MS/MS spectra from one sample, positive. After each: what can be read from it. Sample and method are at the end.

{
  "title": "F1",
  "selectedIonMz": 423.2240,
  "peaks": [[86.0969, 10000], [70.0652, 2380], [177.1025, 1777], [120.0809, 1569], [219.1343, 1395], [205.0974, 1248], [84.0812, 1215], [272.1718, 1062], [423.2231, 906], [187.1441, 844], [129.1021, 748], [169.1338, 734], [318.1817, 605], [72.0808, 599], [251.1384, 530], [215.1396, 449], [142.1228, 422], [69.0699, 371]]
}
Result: Likely formula C20H30N4O6 ([M+H]+, ion C20H31N4O6+). Confidence 0.85. The spectrum may be mixed. Observed at 442 s. Energy setting: 30.
Peaks:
  423.2231: C20H31N4O6+ precursor
  318.1817: C17H24N3O3+
  251.1384: C13H19N2O3+
  219.1343: C9H19N2O4+
  215.1396: C10H19N2O3+
  205.0974: C11H13N2O2+
  187.1441: C9H19N2O2+
  177.1025: C10H13N2O+
  169.1338: C9H17N2O+
  142.1228: C8H16NO+
  129.1021: C6H13N2O+
  120.0809: C8H10N+
  86.0969: C5H12N+
  84.0812: C5H10N+
  72.0808: C4H10N+
  70.0652: C4H8N+

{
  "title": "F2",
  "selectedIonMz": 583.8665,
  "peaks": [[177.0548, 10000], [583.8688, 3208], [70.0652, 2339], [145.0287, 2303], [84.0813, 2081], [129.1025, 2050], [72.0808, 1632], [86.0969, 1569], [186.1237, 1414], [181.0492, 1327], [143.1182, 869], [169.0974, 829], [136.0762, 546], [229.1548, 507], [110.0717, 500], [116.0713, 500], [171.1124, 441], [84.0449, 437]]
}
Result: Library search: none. Formula: undetermined. Low-mass fragments fit 169.0974 C8H13N2O2+, 143.1182 C7H15N2O+, 136.0762 C8H10NO+, 129.1025 C6H13N2O+, 110.0717 C5H8N3+, 86.0969 C5H12N+, 84.0813 C5H10N+, 72.0808 C4H10N+, 70.0652 C4H8N+. The spectrum may be mixed. Observed at 451 s. Energy setting: 30.

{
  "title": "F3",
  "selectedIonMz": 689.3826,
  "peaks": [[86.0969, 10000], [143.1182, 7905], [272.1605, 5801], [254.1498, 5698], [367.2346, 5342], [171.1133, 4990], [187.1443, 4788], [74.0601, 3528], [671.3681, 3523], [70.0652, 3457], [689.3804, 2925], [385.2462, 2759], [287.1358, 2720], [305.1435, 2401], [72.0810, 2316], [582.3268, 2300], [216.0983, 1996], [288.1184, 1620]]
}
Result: Likely formula C29H52N8O11 ([M+H]+, ion C29H53N8O11+). Confidence 0.73. Observed at 445 s. Energy setting: 30.
Peaks:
  689.3804: C29H53N8O11+ precursor
  385.2462: C20H35NO6+•
  288.1184: C11H18N3O6+
  272.1605: C12H22N3O4+
  254.1498: C12H20N3O3+
  216.0983: C8H14N3O4+
  187.1443: C9H19N2O2+
  171.1133: C8H15N2O2+
  143.1182: C7H15N2O+
  86.0969: C5H12N+
  74.0601: C3H8NO+
  72.0810: C4H10N+
  70.0652: C4H8N+

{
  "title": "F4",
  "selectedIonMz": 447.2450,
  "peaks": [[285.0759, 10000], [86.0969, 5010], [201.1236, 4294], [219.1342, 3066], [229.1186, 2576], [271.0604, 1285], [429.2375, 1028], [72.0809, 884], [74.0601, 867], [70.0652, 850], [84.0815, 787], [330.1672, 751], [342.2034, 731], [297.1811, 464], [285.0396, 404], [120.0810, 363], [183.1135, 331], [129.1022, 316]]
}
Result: Ion formula probably C19H35N4O8+. The call may need more than this one scan. Confidence 0.79. Observed at 452 s. Energy setting: 30.
Peaks:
  342.2034: C16H28N3O5+
  297.1811: C15H25N2O4+
  229.1186: C10H17N2O4+
  219.1342: C9H19N2O4+
  201.1236: C9H17N2O3+
  86.0969: C5H12N+
  84.0815: C5H10N+
  74.0601: C3H8NO+
  72.0809: C4H10N+
  70.0652: C4H8N+

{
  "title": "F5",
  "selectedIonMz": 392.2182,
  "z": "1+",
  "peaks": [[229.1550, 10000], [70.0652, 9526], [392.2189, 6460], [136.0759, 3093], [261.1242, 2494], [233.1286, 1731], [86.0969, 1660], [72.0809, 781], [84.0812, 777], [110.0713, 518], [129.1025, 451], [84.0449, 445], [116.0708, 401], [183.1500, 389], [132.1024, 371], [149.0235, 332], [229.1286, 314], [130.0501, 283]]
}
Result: Tentatively Tyr-Pro-Ile, CCC(C)C(NC(=O)C1CCCN1C(=O)C(N)Cc1ccc(O)cc1)C(=O)O or a related isomer (C20H29N3O5, [M+H]+). Confidence 0.53. Observed at 440 s. Energy setting: 30.
Peaks:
  392.2189: C20H30N3O5+ precursor
  261.1242: C14H17N2O3+
  233.1286: C13H17N2O2+
  229.1550: C11H21N2O3+
  136.0759: C8H10NO+
  129.1025: C6H13N2O+
  116.0708: C5H10NO2+
  110.0713: C5H8N3+
  86.0969: C5H12N+
  84.0812: C5H10N+
  84.0449: C4H6NO+
  72.0809: C4H10N+
  70.0652: C4H8N+
Possible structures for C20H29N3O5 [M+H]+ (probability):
  Tyr-Pro-Ile, CCC(C)C(NC(=O)C1CCCN1C(=O)C(N)Cc1ccc(O)cc1)C(=O)O, p=0.18
  Tyr-Pro-Leu, CC(C)CC(NC(=O)C1CCCN1C(=O)C(N)Cc1ccc(O)cc1)C(=O)O, p=0.18
  not listed, p=0.64

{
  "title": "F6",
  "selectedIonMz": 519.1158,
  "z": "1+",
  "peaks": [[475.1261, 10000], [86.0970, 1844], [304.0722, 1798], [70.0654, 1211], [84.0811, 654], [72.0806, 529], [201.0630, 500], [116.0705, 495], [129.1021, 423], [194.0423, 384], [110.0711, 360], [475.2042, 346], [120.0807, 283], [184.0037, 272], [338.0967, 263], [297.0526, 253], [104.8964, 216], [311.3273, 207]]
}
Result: Ion formula probably C20H24N4NaO9S+. Confidence 0.51. Observed at 445 s. Energy setting: 30.
Peaks:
  475.1261: C19H24N4NaO7S+ (loss of CO2)
  201.0630: C9H10N2NaO2+
  129.1021: C6H13N2O+
  116.0705: C5H10NO2+
  86.0970: C5H12N+
  84.0811: C5H10N+
  72.0806: C4H10N+
  70.0654: C4H8N+

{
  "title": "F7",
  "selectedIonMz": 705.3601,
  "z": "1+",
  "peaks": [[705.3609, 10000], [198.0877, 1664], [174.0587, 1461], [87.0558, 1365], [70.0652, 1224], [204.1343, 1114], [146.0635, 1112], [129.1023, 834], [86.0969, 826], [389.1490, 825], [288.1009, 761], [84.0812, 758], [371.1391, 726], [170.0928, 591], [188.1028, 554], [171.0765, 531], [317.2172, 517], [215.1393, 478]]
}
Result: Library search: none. Formula: undetermined. Low-mass fragments fit 171.0765 C7H11N2O3+, 170.0928 C7H12N3O2+, 129.1023 C6H13N2O+, 87.0558 C3H7N2O+, 86.0969 C5H12N+, 84.0812 C5H10N+, 70.0652 C4H8N+. Observed at 441 s. Energy setting: 30.

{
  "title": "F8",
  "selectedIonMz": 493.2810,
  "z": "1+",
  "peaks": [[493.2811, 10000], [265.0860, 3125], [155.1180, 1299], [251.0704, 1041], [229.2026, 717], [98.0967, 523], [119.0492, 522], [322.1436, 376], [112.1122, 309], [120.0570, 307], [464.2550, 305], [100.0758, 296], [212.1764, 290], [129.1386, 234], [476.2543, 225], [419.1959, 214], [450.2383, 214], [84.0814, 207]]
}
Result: Tentatively O=C1C2c3cc(ccc3OC2c2ccc(O)cc2)C2CC(O)=NCCCN1CCCCNCCCN2 or a related isomer (C28H36N4O4, [M+H]+). Confidence 0.52. Observed at 449 s. Energy setting: 30.
Peaks:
  493.2811: C28H37N4O4+ precursor
  476.2543: C28H34N3O4+ (loss of NH3)
  464.2550: C27H34N3O4+ (loss of CH3N)
  450.2383: C26H32N3O4+ (loss of C2H5N)
  419.1959: C25H27N2O4+ (loss of C3H10N2)
  322.1436: C20H20NO3+
  265.0860: C17H13O3+
  251.0704: C16H11O3+
  229.2026: C11H25N4O+
  212.1764: C11H22N3O+
  155.1180: C8H15N2O+
  129.1386: C7H17N2+
  119.0492: C8H7O+
  112.1122: C7H14N+
  100.0758: C5H10NO+
  98.0967: C6H12N+
  84.0814: C5H10N+
Possible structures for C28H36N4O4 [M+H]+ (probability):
  O=C1C2c3cc(ccc3OC2c2ccc(O)cc2)C2CC(O)=NCCCN1CCCCNCCCN2, p=0.35
  O=C1CC2NCCCNCCCCN(CCCN1)C(=O)C=Cc1ccc(O)c(c1)Oc1ccc2cc1, p=0.12
  O=C1CC2NCCCNCCCCN(CCCN1)C(=O)C1c3c(cccc32)OC1c1ccc(O)cc1, p=0.11
  O=C1CC2NCCCCNCCCN(CCCN1)C(=O)C1c3cc2ccc3OC1c1ccc(O)cc1, p=0.06
  not listed, p=0.36

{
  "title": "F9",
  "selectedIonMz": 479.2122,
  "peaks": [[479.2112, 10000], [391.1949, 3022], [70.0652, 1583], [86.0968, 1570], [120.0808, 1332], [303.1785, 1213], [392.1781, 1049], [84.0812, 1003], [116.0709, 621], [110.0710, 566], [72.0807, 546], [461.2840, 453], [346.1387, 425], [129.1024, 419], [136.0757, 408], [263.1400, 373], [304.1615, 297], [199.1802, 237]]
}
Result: Ion formula probably C20H32N4NaO8+. Another ion of the same compound would help confirm this. Confidence 0.68. Observed at 443 s. Energy setting: 30.
Peaks:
  479.2112: C20H32N4NaO8+ precursor
  391.1949: C17H28N4NaO5+ (loss of C3H4O3)
  199.1802: C11H23N2O+
  136.0757: C8H10NO+
  129.1024: C6H13N2O+
  120.0808: C8H10N+
  116.0709: C5H10NO2+
  110.0710: C5H8N3+
  86.0968: C5H12N+
  84.0812: C5H10N+
  72.0807: C4H10N+
  70.0652: C4H8N+

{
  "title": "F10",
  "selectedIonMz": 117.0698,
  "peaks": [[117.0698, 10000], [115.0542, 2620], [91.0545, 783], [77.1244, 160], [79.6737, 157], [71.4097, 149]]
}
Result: The ion is C9H9+. Observed at 447 s. Energy setting: 30.

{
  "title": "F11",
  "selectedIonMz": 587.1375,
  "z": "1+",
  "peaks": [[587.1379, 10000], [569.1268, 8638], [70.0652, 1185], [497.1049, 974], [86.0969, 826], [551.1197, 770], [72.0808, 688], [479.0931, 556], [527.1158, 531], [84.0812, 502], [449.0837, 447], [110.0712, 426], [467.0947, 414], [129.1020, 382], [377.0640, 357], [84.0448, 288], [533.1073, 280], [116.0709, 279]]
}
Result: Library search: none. Formula: undetermined. Mass differences fit H2O to 569.1268. Low-mass fragments fit 86.0969 C5H12N+, 84.0812 C5H10N+, 72.0808 C4H10N+, 70.0652 C4H8N+. Observed at 440 s. Energy setting: 30.

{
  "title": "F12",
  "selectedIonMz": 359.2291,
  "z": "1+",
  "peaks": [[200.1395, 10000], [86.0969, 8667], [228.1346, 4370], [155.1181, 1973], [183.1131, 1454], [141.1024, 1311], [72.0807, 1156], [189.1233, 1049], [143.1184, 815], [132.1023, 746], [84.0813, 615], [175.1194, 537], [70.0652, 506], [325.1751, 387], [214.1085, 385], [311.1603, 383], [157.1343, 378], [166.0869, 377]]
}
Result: Tentatively Asn-Leu-Ile, CCC(C)C(NC(=O)C(CC(C)C)NC(=O)C(N)CC(N)=O)C(=O)O or a related isomer (C16H30N4O5, [M+H]+). Likely class: Polypeptides. Confidence 0.51. Observed at 452 s. Energy setting: 30.
Peaks:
  228.1346: C10H18N3O3+
  200.1395: C9H18N3O2+
  189.1233: C8H17N2O3+
  183.1131: C9H15N2O2+
  175.1194: C6H15N4O2+
  155.1181: C8H15N2O+
  143.1184: C7H15N2O+
  141.1024: C7H13N2O+
  132.1023: C6H14NO2+
  86.0969: C5H12N+
  84.0813: C5H10N+
  72.0807: C4H10N+
  70.0652: C4H8N+
Possible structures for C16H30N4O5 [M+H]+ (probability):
  Asn-Ile-Ile, CCC(C)C(NC(=O)C(NC(=O)C(N)CC(N)=O)C(C)CC)C(=O)O, p=0.10
  Asn-Ile-Leu, CCC(C)C(NC(=O)C(N)CC(N)=O)C(=O)NC(CC(C)C)C(=O)O, p=0.04
  Asn-Leu-Ile, CCC(C)C(NC(=O)C(CC(C)C)NC(=O)C(N)CC(N)=O)C(=O)O, p=0.04
  not listed, p=0.82

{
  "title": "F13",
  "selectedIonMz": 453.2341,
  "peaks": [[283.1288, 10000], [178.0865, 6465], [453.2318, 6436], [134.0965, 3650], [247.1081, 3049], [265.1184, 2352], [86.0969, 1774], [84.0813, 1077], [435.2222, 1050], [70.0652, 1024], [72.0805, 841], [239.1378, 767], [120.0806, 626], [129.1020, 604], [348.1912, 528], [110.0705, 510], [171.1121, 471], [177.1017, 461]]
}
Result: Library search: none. Formula candidates: C21H33N4O7+, score 0.52. If right, neutral C21H32N4O7, [M+H]+. Assuming C21H33N4O7+: fragments: 348.1912 C18H26N3O4+, 283.1288 C13H19N2O5+, 265.1184 C13H17N2O4+, 247.1081 C13H15N2O3+, 178.0865 C10H12NO2+, 177.1017 C10H13N2O+, 171.1121 C8H15N2O2+, 134.0965 C9H12N+, 129.1020 C6H13N2O+, 120.0806 C8H10N+, 110.0705 C5H8N3+, 86.0969 C5H12N+, 84.0813 C5H10N+, 72.0805 C4H10N+, 70.0652 C4H8N+. Observed at 442 s. Energy setting: 30.

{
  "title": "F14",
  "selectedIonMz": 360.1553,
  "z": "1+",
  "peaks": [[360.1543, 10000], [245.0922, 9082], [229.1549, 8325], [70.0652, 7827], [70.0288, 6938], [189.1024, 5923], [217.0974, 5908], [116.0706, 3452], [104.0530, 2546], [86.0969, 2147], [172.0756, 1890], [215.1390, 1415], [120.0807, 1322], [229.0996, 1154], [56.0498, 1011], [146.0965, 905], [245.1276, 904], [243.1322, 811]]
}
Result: Ion formula probably C18H22N3O5+. The call may need more than this one scan. Confidence 0.72. Observed at 445 s. Energy setting: 30.
Peaks:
  360.1543: C18H22N3O5+ precursor
  245.0922: C13H13N2O3+
  217.0974: C12H13N2O2+
  189.1024: C11H13N2O+
  172.0756: C11H10NO+
  146.0965: C10H12N+
  120.0807: C8H10N+
  116.0706: C5H10NO2+
  86.0969: C5H12N+
  70.0652: C4H8N+
  70.0288: C3H4NO+
  56.0498: C3H6N+

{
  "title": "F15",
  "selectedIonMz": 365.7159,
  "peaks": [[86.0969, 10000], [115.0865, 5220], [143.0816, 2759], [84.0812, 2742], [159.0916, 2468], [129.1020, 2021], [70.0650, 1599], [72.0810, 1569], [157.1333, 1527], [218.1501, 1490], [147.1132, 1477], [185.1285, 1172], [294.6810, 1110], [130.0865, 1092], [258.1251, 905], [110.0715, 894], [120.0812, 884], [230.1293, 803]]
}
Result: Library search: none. Formula: undetermined. Low-mass fragments fit 159.0916 C10H11N2+, 157.1333 C8H17N2O+, 147.1132 C6H15N2O2+, 143.0816 C6H11N2O2+, 130.0865 C6H12NO2+, 129.1020 C6H13N2O+, 120.0812 C8H10N+, 115.0865 C5H11N2O+, 110.0715 C5H8N3+, 86.0969 C5H12N+, 84.0812 C5H10N+, 72.0810 C4H10N+, 70.0650 C4H8N+. Observed at 450 s. Energy setting: 30.

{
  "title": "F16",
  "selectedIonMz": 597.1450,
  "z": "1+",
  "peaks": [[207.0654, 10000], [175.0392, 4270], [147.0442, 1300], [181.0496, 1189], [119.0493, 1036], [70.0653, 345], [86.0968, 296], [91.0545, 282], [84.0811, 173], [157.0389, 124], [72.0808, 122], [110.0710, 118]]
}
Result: Ion formula probably C26H29O16+. Confidence 0.79. Observed at 449 s. Energy setting: 30.
Peaks:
  207.0654: C11H11O4+
  181.0496: C9H9O4+
  175.0392: C10H7O3+
  147.0442: C9H7O2+
  119.0493: C8H7O+

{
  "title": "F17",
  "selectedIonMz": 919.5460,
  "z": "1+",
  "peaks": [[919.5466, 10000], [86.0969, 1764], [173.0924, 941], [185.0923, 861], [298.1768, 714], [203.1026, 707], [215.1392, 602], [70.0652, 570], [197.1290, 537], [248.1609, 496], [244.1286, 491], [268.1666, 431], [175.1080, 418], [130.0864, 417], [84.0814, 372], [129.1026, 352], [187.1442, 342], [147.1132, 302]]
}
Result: Ion formula probably C40H75N10O14+. Another ion of the same compound would help confirm this. Confidence 0.70. Observed at 443 s. Energy setting: 30.
Peaks:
  919.5466: C40H75N10O14+ precursor
  268.1666: C13H22N3O3+
  248.1609: C10H22N3O4+
  244.1286: C10H18N3O4+
  215.1392: C10H19N2O3+
  203.1026: C8H15N2O4+
  197.1290: C10H17N2O2+
  187.1442: C9H19N2O2+
  185.0923: C8H13N2O3+
  175.1080: C7H15N2O3+
  173.0924: C7H13N2O3+
  147.1132: C6H15N2O2+
  130.0864: C6H12NO2+
  129.1026: C6H13N2O+
  86.0969: C5H12N+
  84.0814: C5H10N+
  70.0652: C4H8N+

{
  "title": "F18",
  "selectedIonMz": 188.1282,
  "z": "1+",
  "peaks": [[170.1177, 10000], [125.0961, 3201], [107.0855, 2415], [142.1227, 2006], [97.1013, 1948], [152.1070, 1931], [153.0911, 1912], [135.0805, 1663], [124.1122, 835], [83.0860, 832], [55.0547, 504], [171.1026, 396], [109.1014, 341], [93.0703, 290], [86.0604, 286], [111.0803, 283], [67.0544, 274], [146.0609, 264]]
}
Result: Tentatively 9-amino-9-oxononanoic acid, NC(=O)CCCCCCCC(=O)O (C9H17NO3, [M+H]+). Confidence 0.53. Observed at 451 s. Energy setting: 30.
Peaks:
  170.1177: C9H16NO2+ (loss of H2O)
  153.0911: C9H13O2+ (loss of H2O + NH3)
  152.1070: C9H14NO+ (loss of 2 H2O)
  142.1227: C8H16NO+ (loss of CH2O2)
  135.0805: C9H11O+ (loss of 2 H2O + NH3)
  125.0961: C8H13O+ (loss of CH5NO2)
  124.1122: C8H14N+ (loss of CH2O2 + H2O)
  107.0855: C8H11+ (loss of CH7NO3)
  97.1013: C7H13+ (loss of C2H5NO3)
  83.0860: C6H11+
  55.0547: C4H7+
Possible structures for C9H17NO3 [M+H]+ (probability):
  9-amino-9-oxononanoic acid, NC(=O)CCCCCCCC(=O)O, p=0.53
  8-amino-7-oxononanoic acid, CC(N)C(=O)CCCCCC(=O)O, p=0.07
  8-amino-2-methyl-8-oxooctanoic acid, CC(CCCCCC(N)=O)C(=O)O, p=0.05
  not listed, p=0.35

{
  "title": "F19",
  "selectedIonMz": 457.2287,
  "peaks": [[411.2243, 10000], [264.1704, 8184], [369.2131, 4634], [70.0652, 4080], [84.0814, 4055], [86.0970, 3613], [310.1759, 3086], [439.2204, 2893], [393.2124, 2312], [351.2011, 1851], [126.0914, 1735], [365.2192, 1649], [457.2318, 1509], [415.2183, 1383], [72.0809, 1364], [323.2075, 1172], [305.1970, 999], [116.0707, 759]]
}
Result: Likely formula C20H32N4O8 ([M+H]+, ion C20H33N4O8+). Confidence 0.71. Observed at 445 s. Energy setting: 30.
Peaks:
  457.2318: C20H33N4O8+ precursor
  439.2204: C20H31N4O7+ (loss of H2O)
  415.2183: C18H31N4O7+ (loss of C2H2O)
  411.2243: C19H31N4O6+ (loss of CH2O2)
  369.2131: C17H29N4O5+ (loss of C3H4O3)
  365.2192: C18H29N4O4+ (loss of C2H4O4)
  351.2011: C16H31O8+
  310.1759: C15H24N3O4+
  264.1704: C14H22N3O2+
  126.0914: C7H12NO+
  116.0707: C5H10NO2+
  86.0970: C5H12N+
  84.0814: C5H10N+
  72.0809: C4H10N+
  70.0652: C4H8N+
Possible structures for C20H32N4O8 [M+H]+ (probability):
  CC(=O)NC(CCCCN1CC(=O)N(CCCCC(NC(C)=O)C(=O)O)CC1=O)C(=O)O (in silico), p=0.12
  not listed, p=0.88

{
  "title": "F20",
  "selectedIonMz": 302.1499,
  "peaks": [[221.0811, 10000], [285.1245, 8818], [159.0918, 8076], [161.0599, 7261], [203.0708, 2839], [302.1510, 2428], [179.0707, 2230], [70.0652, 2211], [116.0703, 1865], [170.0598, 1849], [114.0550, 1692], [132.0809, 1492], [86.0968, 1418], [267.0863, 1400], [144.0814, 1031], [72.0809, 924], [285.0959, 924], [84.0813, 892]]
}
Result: The ion is C16H20N3O3+. Likely class: Carboxylic acids and derivatives. Confidence 1.00. The spectrum may be mixed. Observed at 439 s. Energy setting: 30.
Peaks:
  302.1510: C16H20N3O3+ precursor
  285.1245: C16H17N2O3+ (loss of NH3)
  203.0708: C12H11O3+ (loss of C4H9N3)
  179.0707: C10H11O3+
  170.0598: C11H8NO+
  161.0599: C10H9O2+
  159.0918: C10H11N2+
  144.0814: C10H10N+
  132.0809: C9H10N+
  116.0703: C5H10NO2+
  114.0550: C5H8NO2+
  86.0968: C5H12N+
  84.0813: C5H10N+
  72.0809: C4H10N+
  70.0652: C4H8N+

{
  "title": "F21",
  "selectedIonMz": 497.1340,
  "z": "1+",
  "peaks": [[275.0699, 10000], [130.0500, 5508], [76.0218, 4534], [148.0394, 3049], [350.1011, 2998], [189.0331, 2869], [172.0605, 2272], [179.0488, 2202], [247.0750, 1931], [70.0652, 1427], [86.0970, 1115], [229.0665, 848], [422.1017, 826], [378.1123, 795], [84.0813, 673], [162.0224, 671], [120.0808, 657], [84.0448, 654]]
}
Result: Likely formula C20H24N4O9S ([M+H]+, ion C20H25N4O9S+). Confidence 0.81. Observed at 444 s. Energy setting: 30.
Peaks:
  422.1017: C18H20N3O7S+ (loss of C2H5NO2)
  378.1123: C17H20N3O5S+
  229.0665: C5H13N2O8+
  172.0605: C7H10NO4+
  162.0224: C5H8NO3S+
  148.0394: C8H6NO2+
  130.0500: C5H8NO3+
  120.0808: C8H10N+
  86.0970: C5H12N+
  84.0813: C5H10N+
  84.0448: C4H6NO+
  76.0218: C2H6NS+
  70.0652: C4H8N+
Possible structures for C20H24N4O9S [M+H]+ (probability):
  CC(=O)NC(CCC(=O)NC(CSC(=O)c1ccccc1NC=O)C(=O)NCC(=O)O)C(=O)O (in silico), p=0.17
  not listed, p=0.83

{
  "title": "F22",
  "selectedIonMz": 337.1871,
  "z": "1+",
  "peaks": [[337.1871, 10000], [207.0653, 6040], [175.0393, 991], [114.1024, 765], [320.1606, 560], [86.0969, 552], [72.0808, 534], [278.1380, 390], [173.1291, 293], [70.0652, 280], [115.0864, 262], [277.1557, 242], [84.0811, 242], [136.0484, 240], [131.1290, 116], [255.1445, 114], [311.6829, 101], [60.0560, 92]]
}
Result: Likely Sinapoylagmatine, COc1cc(C=CC(=O)NCCCCN=C(N)N)cc(OC)c1O or a close isomer (C16H24N4O4, [M+H]+). Confidence 0.88. Observed at 440 s. Energy setting: 30.
Peaks:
  337.1871: C16H25N4O4+ precursor
  320.1606: C16H22N3O4+ (loss of NH3)
  277.1557: C15H21N2O3+ (loss of CH4N2O)
  207.0653: C11H11O4+
  175.0393: C10H7O3+
  173.1291: C8H17N2O2+
  115.0864: C5H11N2O+
  114.1024: C5H12N3+
  86.0969: C5H12N+
  72.0808: C4H10N+
  70.0652: C4H8N+
Possible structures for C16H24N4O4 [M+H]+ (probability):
  Sinapoylagmatine, COc1cc(C=CC(=O)NCCCCN=C(N)N)cc(OC)c1O, p=0.20
  not listed, p=0.80

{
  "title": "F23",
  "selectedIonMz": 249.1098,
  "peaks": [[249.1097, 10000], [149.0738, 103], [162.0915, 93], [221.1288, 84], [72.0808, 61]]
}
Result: Ion formula probably C12H18NaO4+. A better scan would help confirm this. Observed at 448 s. Energy setting: 30.

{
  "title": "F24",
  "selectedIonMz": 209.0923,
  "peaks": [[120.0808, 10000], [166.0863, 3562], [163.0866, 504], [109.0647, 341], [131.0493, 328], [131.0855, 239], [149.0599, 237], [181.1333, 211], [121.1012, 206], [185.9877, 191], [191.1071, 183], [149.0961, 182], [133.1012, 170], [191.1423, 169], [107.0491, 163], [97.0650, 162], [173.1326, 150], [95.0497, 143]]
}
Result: [M+H]+ of C10H12N2O3, probably N-carbamoylphenylalanine, NC(=O)NC(Cc1ccccc1)C(=O)O. Confidence 0.74. Observed at 438 s. Energy setting: 30.
Peaks:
  166.0863: C9H12NO2+ (loss of HNCO)
  163.0866: C9H11N2O+ (loss of CH2O2)
  120.0808: C8H10N+ phenylalanine immonium
Possible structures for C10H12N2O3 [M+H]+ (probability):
  N-carbamoylphenylalanine, NC(=O)NC(Cc1ccccc1)C(=O)O, p=0.74
  not listed, p=0.26

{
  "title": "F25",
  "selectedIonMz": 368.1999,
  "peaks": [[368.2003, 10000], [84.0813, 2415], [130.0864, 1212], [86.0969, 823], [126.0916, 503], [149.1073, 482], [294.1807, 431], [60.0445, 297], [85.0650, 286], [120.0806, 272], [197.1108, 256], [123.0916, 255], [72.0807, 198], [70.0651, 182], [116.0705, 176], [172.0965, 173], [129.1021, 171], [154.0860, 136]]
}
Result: Ion formula probably C18H28N3O5+. What was isolated is the M+2 isotope of that ion. Confidence 0.57. Observed at 439 s. Energy setting: 30.

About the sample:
Instrument: Thermo Q Exactive Orbitrap
Study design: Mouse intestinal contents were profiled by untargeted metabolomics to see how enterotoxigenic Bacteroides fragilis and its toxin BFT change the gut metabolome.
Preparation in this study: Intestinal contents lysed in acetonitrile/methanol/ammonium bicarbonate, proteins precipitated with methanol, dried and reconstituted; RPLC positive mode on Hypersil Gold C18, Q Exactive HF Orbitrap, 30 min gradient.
Run type: pooled QC
Sample: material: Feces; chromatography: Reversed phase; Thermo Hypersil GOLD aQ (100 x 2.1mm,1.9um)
Study: An anaerobic pathogen operates oxidative metabolism to colonize the inflamed intestine
